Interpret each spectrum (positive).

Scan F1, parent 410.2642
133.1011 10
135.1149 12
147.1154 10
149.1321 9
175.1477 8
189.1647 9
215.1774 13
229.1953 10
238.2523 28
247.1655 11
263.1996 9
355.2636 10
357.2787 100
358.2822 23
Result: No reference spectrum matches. Formula: undetermined. Low-mass fragments fit 149.1321 C11H17+, 133.1011 C10H13+. Retention 6.0 min.

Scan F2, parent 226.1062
70.0653 6 C4H8N+
83.0523 5
109.0637 6 C7H9O+
116.0688 9
123.0814 4
126.0548 100 C6H8NO2+
127.0386 20 C6H7O3+ (loss of C5H9NO)
127.0600 4
136.0706 5
164.0705 6 C9H10NO2+ (loss of C2H6O2)
180.0623 5
208.0941 8
226.1073 31 C11H16NO4+ precursor
Result: Tentative composition C11H16NO4+. A better scan would help confirm this. Retention 0.9 min.

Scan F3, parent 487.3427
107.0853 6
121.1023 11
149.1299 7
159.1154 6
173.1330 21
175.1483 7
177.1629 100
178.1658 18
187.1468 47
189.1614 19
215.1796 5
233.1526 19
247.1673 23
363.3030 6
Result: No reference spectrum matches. Formula: undetermined. Low-mass fragments fit 173.1330 C13H17+, 107.0853 C8H11+. Retention 6.6 min.

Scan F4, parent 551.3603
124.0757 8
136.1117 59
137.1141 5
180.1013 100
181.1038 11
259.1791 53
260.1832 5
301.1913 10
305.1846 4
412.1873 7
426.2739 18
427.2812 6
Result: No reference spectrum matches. Formula: undetermined. Low-mass fragments fit 136.1117 C9H14N+, 124.0757 C7H10NO+. Retention 5.9 min.

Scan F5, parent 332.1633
95.0854 8 C7H11+
101.0592 5 C5H9O2+
105.0334 16 C7H5O+
107.0853 4 C8H11+
109.0683 4
149.0590 100 C9H9O2+
150.0646 9
150.0881 6
159.0789 7
163.0708 5
180.1006 6 C10H14NO2+
232.1136 13 C14H15FNO+
243.1495 4
332.1650 21 C19H23FNO3+ precursor
Result: Tentative composition C19H23FNO3+. The call may need more than this one scan. Retention 4.2 min.
Chance of each structure for C19H22FNO3 [M+H]+: COc1cc(OCC2CNCCC2c2ccc(F)cc2)ccc1O, p=0.33; COc1ccc(OCC2CNCCC2c2ccc(F)cc2)cc1O, p=0.04; something else, p=0.63

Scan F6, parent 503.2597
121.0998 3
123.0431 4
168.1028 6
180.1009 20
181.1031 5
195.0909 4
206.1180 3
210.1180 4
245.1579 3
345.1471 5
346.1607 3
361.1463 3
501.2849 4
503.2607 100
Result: Tentative composition C26H40NaO8+. This ion alone may not settle the call. Retention 4.2 min.

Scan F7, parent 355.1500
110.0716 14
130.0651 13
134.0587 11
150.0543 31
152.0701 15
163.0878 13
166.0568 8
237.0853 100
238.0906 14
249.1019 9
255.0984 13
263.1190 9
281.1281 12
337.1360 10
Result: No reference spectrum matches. Formula: undetermined. Precursor loses C8H13NO5 to 152.0701. Low-mass fragments fit 130.0651 C9H8N+. Retention 3.0 min.

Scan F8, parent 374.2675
93.0714 10
95.0863 7 C7H11+
107.0855 7 C8H11+
109.0646 7 C7H9O+
113.0597 7 C6H9O2+
121.1043 6
123.0438 100 C7H7O2+
123.0815 11
124.0472 10
149.0591 9 C9H9O2+
149.1315 7 C11H17+
163.0743 25 C10H11O2+
301.1797 9 C19H25O3+ (loss of C4H11N)
374.2726 25 C23H36NO3+ precursor
Result: Tentative composition C23H36NO3+. Retention 6.5 min.

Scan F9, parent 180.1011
91.0550 15 C7H7+ (loss of C3H7NO2)
105.0709 13
107.0719 8
118.0663 15
118.9447 7
119.0717 25
120.0799 7 C8H10N+ (loss of C2H4O2)
123.0780 10
133.0485 8
134.0961 100 C9H12N+ (loss of CH2O2)
135.1014 10
151.0615 13 C8H9NO2+•
152.0434 8
178.0728 7
Result: Tentative composition C10H14NO2+. Possibly formed in the source. Retention 0.5 min.

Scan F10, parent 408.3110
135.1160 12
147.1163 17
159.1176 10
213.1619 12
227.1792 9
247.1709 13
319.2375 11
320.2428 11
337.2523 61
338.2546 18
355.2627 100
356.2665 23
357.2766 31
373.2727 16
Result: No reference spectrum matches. Candidate ion formulas, none certain: C24H42NO4+ (47% of fragment height). Under C24H42NO4+: fragment formulas: 373.2727 C24H37O3+, 355.2627 C24H35O2+, 337.2523 C24H33O+, 147.1163 C11H15+, 135.1160 C10H15+. Retention 6.0 min.

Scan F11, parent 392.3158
95.0870 20
109.1019 20 C8H13+
121.1027 21
133.1023 21
135.1156 31 C10H15+
147.1179 33
149.1317 32 C11H17+
161.1312 28
215.1786 27 C16H23+
247.1680 27 C16H23O2+
275.2000 17 C18H27O2+
357.2787 100 C24H37O2+ (loss of H2O + NH3)
358.2803 26
374.3055 33 C24H40NO2+ (loss of H2O)
Result: C24H42NO3+; most likely C24H41NO3 as [M+H]+. No structure assigned. A better scan would help confirm this. Retention 4.8 min.

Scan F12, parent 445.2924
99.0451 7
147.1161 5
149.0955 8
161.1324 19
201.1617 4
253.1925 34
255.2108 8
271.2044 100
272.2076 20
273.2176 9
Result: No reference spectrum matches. Candidate ion formulas, none certain: C25H42NaO5+ (75% of fragment height). Low-mass fragments fit 161.1324 C12H17+, 147.1161 C11H15+. Retention 6.9 min.

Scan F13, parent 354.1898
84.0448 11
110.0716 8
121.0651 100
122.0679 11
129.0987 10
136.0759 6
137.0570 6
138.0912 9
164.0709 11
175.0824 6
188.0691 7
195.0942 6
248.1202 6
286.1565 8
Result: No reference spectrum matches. Formula: undetermined. Low-mass fragments fit 138.0912 C8H12NO+, 136.0759 C8H10NO+, 121.0651 C8H9O+, 84.0448 C4H6NO+. Retention 2.7 min.

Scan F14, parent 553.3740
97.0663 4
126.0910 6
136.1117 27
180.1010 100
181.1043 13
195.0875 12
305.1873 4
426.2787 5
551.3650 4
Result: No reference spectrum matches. Formula: undetermined. Low-mass fragments fit 136.1117 C9H14N+, 126.0910 C7H12NO+. Retention 6.1 min.

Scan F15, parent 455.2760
98.9854 38
107.0861 9 C8H11+
109.1020 10
121.0633 12
123.0414 10 C5H8NaO2+
135.1172 9 C10H15+
137.0568 14 C6H10NaO2+
155.0102 100
175.1460 14
177.1622 10
181.0833 9 C8H14NaO3+
189.1606 10
193.0817 12
195.0857 16
Result: Tentative composition C26H40NaO5+. Retention 6.6 min.

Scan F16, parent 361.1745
163.0747 11 C10H11O2+
229.1351 13
241.1351 15
242.1338 8
255.1522 7
273.1259 8
283.1424 23 C17H19N2O2+ (loss of C2H6O3)
284.1399 6
288.1443 9
301.1540 100 C17H21N2O3+ (loss of C2H4O2)
302.1605 14 C17H22N2O3+•
325.1505 7
343.1643 7 C19H23N2O4+ (loss of H2O)
361.1770 29 C19H25N2O5+ precursor
Result: C19H25N2O5+; most likely C19H24N2O5 as [M+H]+. No structure assigned. Retention 4.7 min.

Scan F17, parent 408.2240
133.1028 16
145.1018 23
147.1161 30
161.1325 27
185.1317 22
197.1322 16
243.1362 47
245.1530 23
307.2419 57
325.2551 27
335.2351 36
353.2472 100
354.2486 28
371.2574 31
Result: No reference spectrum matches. Formula: undetermined. Low-mass fragments fit 161.1325 C12H17+, 147.1161 C11H15+. Retention 4.5 min.

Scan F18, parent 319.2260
95.0862 35 C7H11+
107.0876 34
109.1003 46 C8H13+
119.0853 31 C9H11+
121.1013 70 C9H13+
123.1162 29 C9H15+
135.1174 38 C10H15+
139.1112 27 C9H15O+
147.1164 40 C11H15+
159.1161 30 C12H15+
165.1260 32
255.2090 100
273.2213 59 C19H29O+ (loss of CH2O2)
301.2151 26 C20H29O2+ (loss of H2O)
Result: C20H31O3+; most likely C20H30O3 as [M+H]+. No structure assigned. Retention 5.9 min.
Chance of each structure: Isosteviol, CC12CCC3C(CCC4C(C)(C(=O)O)CCCC34C)(CC1=O)C2 as [M+H]+, p=0.23; Steviol, C=C1CC23CCC4C(C)(C(=O)O)CCCC4(C)C2CCC1(O)C3 as [M+H]+, p=0.12; C=C1CCC2C(C)(C(=O)O)CCCC2(C)C1CCC(=CCO)CO as [M+H-H2O]+, p=0.08; something else, p=0.57

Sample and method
Sample origin: Homo sapiens
Instrument: maXis
Preparation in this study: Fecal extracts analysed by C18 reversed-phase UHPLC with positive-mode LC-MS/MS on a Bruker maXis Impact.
Sample metadata: material: feces; method: C18 RP-UHPLC, positive mode, Bruker maXis Impact; time: post supplementation; treatment: ketone supplementation with ketogenic diet
Dataset: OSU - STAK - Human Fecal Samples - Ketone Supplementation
